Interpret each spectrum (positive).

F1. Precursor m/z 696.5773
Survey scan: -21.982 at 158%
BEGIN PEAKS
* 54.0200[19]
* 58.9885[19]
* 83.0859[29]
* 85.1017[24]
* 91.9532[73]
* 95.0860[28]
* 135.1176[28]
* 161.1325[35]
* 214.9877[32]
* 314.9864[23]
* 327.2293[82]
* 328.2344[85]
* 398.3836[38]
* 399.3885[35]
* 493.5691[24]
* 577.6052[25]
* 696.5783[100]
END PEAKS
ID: Best ion formula, uncertain: C47H76NaO2+. The selected precursor is its M+1 isotope peak. tR 21.7 min. CE 27.5.

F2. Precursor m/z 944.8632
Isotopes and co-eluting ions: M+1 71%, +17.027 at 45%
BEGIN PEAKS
* 67.0547[49] "C5H7+"
* 81.0702[59] "C6H9+"
* 83.0859[42] "C6H11+"
* 85.1018[30] "C6H13+"
* 87.0609[27]
* 91.9503[100]
* 95.0858[86] "C7H11+"
* 97.1017[35] "C7H13+"
* 109.1017[41] "C8H13+"
* 123.1170[38] "C9H15+"
* 302.9348[28]
* 350.7811[28]
* 515.0297[28]
* 575.5041[28] "C37H67O4+"
* 601.5139[79]
* 645.5800[98] "C42H77O4+"
* 647.5973[71] "C42H79O4+"
* 765.5817[32]
END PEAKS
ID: Ion formula C60H114NO6+; adduct and structure open. Class: Glycerolipids. (p = 1.00). tR 21.7 min. CE 27.5.

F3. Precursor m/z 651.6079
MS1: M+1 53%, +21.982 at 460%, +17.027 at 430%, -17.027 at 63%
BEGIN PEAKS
* 59.0826[16]
* 81.0702[24] "C6H9+"
* 91.9499[100]
* 95.0859[87] "C7H11+"
* 97.1015[44] "C7H13+"
* 109.1013[44] "C8H13+"
* 123.1177[33] "C9H15+"
* 151.1492[23] "C11H19+"
* 324.3763[27]
* 335.2941[24] "C22H39O2+"
* 350.2028[26]
* 553.8707[22]
* 613.6688[25]
* 651.6031[33] "precursor"
END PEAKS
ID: Best ion formula, uncertain: C45H79O2+. This ion alone may not settle the call. (p = 0.67). tR 21.7 min. CE 27.5.

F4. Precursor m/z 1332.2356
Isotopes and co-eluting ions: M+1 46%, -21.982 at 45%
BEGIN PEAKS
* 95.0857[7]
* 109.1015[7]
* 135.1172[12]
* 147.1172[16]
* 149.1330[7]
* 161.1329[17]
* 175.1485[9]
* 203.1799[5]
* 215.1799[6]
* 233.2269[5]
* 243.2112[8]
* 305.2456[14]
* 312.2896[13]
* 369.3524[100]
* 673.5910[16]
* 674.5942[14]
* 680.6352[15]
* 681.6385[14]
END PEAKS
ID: Not annotated. tR 21.9 min. CE 27.5.

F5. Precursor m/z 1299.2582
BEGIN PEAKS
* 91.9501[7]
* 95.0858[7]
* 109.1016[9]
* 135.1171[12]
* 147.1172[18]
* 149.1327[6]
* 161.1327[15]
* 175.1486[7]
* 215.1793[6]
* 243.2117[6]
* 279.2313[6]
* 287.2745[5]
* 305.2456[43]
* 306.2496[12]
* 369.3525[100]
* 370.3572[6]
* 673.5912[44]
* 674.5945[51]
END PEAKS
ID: Unassigned. The spectrum may be mixed. tR 22.0 min. CE 27.5.

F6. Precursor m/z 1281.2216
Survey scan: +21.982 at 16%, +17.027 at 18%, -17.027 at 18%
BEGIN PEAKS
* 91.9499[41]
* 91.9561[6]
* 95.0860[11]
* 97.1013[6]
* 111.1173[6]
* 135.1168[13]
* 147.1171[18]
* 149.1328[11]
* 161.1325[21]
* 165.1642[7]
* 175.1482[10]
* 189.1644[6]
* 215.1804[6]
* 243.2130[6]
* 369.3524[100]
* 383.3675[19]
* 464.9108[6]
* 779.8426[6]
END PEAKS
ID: Unknown. tR 22.0 min. CE 27.5.

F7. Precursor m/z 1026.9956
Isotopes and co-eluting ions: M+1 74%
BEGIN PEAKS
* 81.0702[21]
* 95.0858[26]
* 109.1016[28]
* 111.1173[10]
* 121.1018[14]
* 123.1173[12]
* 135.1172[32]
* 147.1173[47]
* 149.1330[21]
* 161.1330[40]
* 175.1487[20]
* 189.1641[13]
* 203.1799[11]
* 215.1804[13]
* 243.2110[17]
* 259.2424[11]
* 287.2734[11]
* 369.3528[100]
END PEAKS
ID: Unassigned. tR 21.9 min. CE 27.5.

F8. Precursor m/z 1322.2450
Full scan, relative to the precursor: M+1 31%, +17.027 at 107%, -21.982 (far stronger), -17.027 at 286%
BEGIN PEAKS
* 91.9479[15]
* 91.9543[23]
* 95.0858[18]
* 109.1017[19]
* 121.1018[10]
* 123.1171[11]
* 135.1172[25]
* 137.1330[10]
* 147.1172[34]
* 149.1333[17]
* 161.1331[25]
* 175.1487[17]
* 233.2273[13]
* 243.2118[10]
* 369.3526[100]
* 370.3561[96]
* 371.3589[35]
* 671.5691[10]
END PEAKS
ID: Unassigned. tR 22.0 min. CE 27.5.

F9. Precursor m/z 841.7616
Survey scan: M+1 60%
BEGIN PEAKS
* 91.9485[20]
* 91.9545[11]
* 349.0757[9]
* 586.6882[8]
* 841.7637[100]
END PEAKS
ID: Best ion formula, uncertain: C53H102NaO5+. This ion alone may not settle the call. tR 21.7 min. CE 27.5.

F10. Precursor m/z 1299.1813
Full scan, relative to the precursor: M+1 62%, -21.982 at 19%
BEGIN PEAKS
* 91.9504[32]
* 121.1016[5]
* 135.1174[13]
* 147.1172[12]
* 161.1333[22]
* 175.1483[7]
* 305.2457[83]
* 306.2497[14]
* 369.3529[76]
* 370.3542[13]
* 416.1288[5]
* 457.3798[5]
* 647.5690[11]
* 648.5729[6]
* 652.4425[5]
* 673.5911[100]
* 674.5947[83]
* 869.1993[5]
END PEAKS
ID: Unassigned. tR 22.0 min. CE 27.5.

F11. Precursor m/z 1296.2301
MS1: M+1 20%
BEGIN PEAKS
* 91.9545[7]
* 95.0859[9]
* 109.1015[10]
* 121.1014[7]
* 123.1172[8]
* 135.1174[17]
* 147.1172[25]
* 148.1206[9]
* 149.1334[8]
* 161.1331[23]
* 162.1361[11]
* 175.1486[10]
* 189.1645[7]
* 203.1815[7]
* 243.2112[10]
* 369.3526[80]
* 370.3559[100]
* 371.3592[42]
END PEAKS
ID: Unknown. tR 21.9 min. CE 27.5.

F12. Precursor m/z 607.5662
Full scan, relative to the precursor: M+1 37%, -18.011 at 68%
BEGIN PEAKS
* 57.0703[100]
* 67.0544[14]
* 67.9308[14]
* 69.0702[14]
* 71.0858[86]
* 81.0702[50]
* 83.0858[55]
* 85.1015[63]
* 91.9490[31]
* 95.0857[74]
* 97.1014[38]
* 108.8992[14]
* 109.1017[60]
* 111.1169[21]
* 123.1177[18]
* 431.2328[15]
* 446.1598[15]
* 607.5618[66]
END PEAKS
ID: Tentative formulas, best first: C39H75O4+ 0.67. Under C39H75O4+: assigned ions: 123.1177 C9H15+, 111.1169 C8H15+, 109.1017 C8H13+, 97.1014 C7H13+, 95.0857 C7H11+, 85.1015 C6H13+, 83.0858 C6H11+, 81.0702 C6H9+, 71.0858 C5H11+, 69.0702 C5H9+, 67.0544 C5H7+, 57.0703 C4H9+. tR 21.7 min. CE 27.5.

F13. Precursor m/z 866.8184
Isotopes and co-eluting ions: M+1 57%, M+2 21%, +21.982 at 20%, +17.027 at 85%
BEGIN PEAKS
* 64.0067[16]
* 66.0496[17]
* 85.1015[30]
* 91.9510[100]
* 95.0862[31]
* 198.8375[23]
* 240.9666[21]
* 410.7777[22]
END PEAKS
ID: Best ion formula, uncertain: C54H108NO6+. Some main peaks are unassigned, so the spectrum may be mixed. tR 21.7 min. CE 27.5.

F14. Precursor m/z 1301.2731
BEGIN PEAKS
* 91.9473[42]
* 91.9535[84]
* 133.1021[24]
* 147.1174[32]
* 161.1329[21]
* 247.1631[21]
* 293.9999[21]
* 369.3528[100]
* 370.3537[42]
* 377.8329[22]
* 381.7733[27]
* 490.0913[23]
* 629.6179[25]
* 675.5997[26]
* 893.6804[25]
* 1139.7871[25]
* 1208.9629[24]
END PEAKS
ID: No annotation. The spectrum may be mixed. tR 22.1 min. CE 27.5.

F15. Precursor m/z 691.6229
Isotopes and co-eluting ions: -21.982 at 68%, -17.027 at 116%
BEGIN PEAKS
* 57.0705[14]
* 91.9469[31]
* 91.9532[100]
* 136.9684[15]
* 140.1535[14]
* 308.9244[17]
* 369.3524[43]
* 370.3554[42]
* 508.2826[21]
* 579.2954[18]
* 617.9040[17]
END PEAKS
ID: Best ion formula, uncertain: C47H80NO2+. The selected precursor is its M+1 isotope peak. tR 21.8 min. CE 27.5.

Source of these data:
Instrument: Thermo Q Exactive Orbitrap
Run type: pooled QC
This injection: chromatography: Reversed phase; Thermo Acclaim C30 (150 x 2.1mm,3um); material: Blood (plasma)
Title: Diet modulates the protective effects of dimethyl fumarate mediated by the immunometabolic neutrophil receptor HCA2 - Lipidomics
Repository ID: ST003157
